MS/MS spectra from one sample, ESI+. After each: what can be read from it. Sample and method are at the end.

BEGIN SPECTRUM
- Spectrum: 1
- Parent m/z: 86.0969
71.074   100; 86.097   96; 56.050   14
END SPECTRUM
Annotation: Best ion formula, uncertain: C5H12N+. Estimated probability 0.84. RT = 9.5 min Collision energy 30.
Chance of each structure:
n,n,n-trimethylethenaminium, C=C[N+](C)(C)C as [M]+ 0.17
diethyl(methanidylidene)azanium, [CH-]=[N+](CC)CC as [M+H]+ 0.07
N-ethenyl-N-methylethanamine, C=CN(C)CC as [M+H]+ 0.03
something else 0.73

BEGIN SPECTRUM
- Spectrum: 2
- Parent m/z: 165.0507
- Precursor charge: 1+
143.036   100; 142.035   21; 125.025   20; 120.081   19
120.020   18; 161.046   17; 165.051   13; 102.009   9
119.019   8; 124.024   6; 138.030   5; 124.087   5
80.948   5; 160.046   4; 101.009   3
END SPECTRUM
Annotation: Probably not a sample metabolite as such: magnesium adduct ion, MgC6H9N2O2+. A better scan would help confirm this. Estimated probability 0.92. RT = 9.5 min Collision energy 30.

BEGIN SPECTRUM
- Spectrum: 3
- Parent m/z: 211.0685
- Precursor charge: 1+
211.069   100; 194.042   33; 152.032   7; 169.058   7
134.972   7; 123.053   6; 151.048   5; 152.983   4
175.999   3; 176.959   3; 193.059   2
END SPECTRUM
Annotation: Peaks explained: 194.042 C7H9NNaO4+, 169.058 C5H10N2NaO3+, 152.032 C5H7NNaO3+. Likely Aceglutamide, CC(=O)NC(CCC(N)=O)C(=O)O (C7H12N2O4, [M+Na]+). Estimated probability 0.86. RT = 9.5 min Collision energy 30.
Chance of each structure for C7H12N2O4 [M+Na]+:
Aceglutamide, CC(=O)NC(CCC(N)=O)C(=O)O 0.86
something else 0.14

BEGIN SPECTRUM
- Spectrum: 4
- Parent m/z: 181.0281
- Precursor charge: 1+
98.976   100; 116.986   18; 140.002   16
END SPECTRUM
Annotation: Probably not a sample metabolite as such: calcium adduct ion, CaC6H9N2O2+. Estimated probability 0.89. RT = 9.5 min Collision energy 30.

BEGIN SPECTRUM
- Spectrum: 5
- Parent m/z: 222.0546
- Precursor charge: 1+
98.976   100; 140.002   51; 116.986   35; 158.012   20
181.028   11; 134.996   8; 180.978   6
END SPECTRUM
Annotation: Probably not a sample metabolite as such: calcium adduct ion, CaC8H12N3O2+. Estimated probability 0.70. RT = 9.5 min Collision energy 30.

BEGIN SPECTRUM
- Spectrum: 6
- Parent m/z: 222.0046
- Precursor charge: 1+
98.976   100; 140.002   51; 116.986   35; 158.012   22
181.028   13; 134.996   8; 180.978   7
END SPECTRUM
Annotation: Probably not a sample metabolite as such: calcium adduct ion, CaC5H10O7+. Estimated probability 0.91. The spectrum may be mixed. RT = 9.5 min Collision energy 30.

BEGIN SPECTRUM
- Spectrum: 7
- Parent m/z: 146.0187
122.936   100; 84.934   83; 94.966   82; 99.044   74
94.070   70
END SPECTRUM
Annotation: Likely inorganic or metal-containing ion. Estimated probability 0.65. RT = 9.6 min Collision energy 30.

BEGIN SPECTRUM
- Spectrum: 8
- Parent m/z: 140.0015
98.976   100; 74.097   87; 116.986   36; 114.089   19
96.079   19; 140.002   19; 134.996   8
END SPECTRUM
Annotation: Best ion formula, uncertain: C2H6NO4S+. The call may need more than this one scan. The spectrum may be mixed. RT = 9.6 min Collision energy 30.

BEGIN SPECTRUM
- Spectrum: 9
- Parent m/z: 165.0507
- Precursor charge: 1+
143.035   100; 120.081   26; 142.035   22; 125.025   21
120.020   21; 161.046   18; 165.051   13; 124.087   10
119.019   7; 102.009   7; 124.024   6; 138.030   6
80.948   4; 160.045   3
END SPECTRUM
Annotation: No confident match or formula. RT = 9.6 min Collision energy 30.

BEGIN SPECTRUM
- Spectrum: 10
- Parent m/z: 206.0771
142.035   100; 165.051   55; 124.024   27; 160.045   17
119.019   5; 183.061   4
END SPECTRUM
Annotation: Probably not a sample metabolite as such: magnesium adduct ion, MgC8H12N3O2+. Estimated probability 0.76. RT = 9.6 min Collision energy 30.

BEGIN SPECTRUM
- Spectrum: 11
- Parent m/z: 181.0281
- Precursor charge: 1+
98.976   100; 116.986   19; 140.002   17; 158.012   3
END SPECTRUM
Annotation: Probably not a sample metabolite as such: calcium adduct ion, CaC6H9N2O2+. Estimated probability 0.89. RT = 9.6 min Collision energy 30.

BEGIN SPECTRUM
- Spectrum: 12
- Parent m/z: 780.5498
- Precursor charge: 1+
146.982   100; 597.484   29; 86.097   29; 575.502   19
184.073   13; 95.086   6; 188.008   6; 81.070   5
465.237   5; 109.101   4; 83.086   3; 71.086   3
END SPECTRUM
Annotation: Peaks explained: 146.982 C2H5NaO4P+, 86.097 C5H12N+. Likely formula C42H80NO8P ([M+Na]+, ion C42H80NNaO8P+). Estimated probability 0.83. RT = 9.6 min Collision energy 30.

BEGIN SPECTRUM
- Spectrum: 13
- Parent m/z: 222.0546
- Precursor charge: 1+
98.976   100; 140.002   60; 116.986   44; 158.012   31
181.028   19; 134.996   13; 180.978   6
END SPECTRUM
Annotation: Probably not a sample metabolite as such: calcium adduct ion, CaC8H12N3O2+. Estimated probability 0.70. RT = 9.6 min Collision energy 30.

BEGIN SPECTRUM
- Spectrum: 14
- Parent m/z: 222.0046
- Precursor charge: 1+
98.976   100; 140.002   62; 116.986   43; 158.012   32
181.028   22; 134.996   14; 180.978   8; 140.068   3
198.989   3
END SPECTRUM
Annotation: Probably not a sample metabolite as such: calcium adduct ion, CaC6H9NO4Na+. Estimated probability 0.94. The spectrum may be mixed. RT = 9.6 min Collision energy 30.

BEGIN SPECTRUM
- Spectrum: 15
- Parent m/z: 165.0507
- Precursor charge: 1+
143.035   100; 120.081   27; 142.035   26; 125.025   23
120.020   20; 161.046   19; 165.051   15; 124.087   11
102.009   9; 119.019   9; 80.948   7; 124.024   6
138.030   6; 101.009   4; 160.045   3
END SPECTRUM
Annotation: Probably not a sample metabolite as such: magnesium adduct ion, MgC6H9N2O2+. A better scan would help confirm this. Estimated probability 0.92. RT = 9.6 min Collision energy 30.

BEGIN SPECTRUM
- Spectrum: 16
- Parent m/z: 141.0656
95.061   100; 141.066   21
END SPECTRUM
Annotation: Likely formula C6H8N2O2 ([M+H]+, ion C6H9N2O2+). Estimated probability 0.84. RT = 9.6 min Collision energy 30.
Chance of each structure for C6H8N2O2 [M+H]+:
Methylimidazoleacetic acid, Cn1cnc(CC(=O)O)c1 0.11
something else 0.89

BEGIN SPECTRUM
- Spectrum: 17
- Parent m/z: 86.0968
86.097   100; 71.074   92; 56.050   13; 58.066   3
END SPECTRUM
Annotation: Best ion formula, uncertain: C5H12N+. Estimated probability 0.84. RT = 9.6 min Collision energy 30.
Chance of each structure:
n,n,n-trimethylethenaminium, C=C[N+](C)(C)C as [M]+ 0.17
diethyl(methanidylidene)azanium, [CH-]=[N+](CC)CC as [M+H]+ 0.07
N-ethenyl-N-methylethanamine, C=CN(C)CC as [M+H]+ 0.03
something else 0.73

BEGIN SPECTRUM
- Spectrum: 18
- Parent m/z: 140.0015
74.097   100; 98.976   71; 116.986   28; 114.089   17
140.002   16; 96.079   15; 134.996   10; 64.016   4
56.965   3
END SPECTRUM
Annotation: Best ion formula, uncertain: C2H6NO4S+. The call may need more than this one scan. The spectrum may be mixed. RT = 9.6 min Collision energy 30.

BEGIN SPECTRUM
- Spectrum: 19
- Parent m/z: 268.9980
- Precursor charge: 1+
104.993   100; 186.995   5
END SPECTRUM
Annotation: Probably not a sample metabolite as such: salt cluster ion, C6H9O6Na4+. A better scan would help confirm this. Estimated probability 0.95. RT = 9.7 min Collision energy 30.

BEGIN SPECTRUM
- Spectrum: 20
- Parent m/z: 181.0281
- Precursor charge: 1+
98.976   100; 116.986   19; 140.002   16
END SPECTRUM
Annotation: Probably not a sample metabolite as such: calcium adduct ion, CaC6H9N2O2+. Estimated probability 0.89. RT = 9.7 min Collision energy 30.

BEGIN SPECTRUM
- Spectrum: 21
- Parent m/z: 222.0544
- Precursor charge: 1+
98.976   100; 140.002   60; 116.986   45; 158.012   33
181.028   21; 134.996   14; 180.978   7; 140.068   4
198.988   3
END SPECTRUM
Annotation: Probably not a sample metabolite as such: calcium adduct ion, CaC8H12N3O2+. Estimated probability 0.70. RT = 9.7 min Collision energy 30.

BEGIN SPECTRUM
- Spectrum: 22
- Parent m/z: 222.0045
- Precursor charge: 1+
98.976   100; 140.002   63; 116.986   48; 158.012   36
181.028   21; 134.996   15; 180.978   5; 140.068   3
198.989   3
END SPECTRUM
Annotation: Probably not a sample metabolite as such: calcium adduct ion, CaC6H9NO4Na+. Estimated probability 0.94. The spectrum may be mixed. RT = 9.7 min Collision energy 30.

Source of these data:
Source: Mus musculus
MS platform: Thermo Q Exactive HF-X Orbitrap
Study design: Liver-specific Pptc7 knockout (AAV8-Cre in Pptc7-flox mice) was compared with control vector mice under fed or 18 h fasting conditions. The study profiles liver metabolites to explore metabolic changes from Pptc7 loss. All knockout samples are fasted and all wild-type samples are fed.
Genotype: hepatic Pptc7 knockout
Extract: acetonitrile/methanol/water 4/4/2
Method: HILIC positive mode
Treatment: fasting 18 h
Material: Liver
Dataset: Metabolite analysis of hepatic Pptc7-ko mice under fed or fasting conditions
